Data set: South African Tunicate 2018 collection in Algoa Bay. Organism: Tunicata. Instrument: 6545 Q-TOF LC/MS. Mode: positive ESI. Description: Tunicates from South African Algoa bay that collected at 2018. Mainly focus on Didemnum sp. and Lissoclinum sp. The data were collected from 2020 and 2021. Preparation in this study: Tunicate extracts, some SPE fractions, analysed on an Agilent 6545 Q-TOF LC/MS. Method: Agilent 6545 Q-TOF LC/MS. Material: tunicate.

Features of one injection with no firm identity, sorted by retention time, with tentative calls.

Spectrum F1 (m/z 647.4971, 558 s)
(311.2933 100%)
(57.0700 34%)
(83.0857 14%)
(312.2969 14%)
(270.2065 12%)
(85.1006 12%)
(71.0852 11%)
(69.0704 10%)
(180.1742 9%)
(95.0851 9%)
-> Ion C36H68N2NaO6+, likely [M+Na]+ of C36H68N2O6; structure open. This scan alone may not settle the call. Confidence 0.73.
Peak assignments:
- 57.0700 C4H9+
- 69.0704 C5H9+
- 71.0852 C5H11+
- 83.0857 C6H11+
- 85.1006 C6H13+
- 95.0851 C7H11+
- 180.1742 C12H22N+
- 270.2065 C15H28NO3+
- 311.2933 C20H39O2+

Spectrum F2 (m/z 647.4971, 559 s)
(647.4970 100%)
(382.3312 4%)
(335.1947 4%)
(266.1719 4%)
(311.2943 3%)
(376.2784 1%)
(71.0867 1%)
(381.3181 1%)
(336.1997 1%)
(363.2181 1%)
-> Ion C36H68N2NaO6+, likely [M+Na]+ of C36H68N2O6; structure open. This scan alone may not settle the call. Confidence 0.73.
Peak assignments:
- 266.1719 C13H25NNaO3+
- 311.2943 C20H39O2+
- 382.3312 C23H44NO3+
- 647.4970 C36H68N2NaO6+ precursor

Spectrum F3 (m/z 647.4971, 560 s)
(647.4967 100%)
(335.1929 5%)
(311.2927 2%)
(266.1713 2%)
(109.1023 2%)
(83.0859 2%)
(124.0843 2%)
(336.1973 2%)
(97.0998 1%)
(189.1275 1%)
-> Ion C36H68N2NaO6+, likely [M+Na]+ of C36H68N2O6; structure open. This scan alone may not settle the call. Confidence 0.73.
Peak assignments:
- 83.0859 C6H11+
- 189.1275 C13H17O+
- 266.1713 C13H25NNaO3+
- 311.2927 C20H39O2+
- 335.1929 C16H28N2NaO4+
- 647.4967 C36H68N2NaO6+ precursor
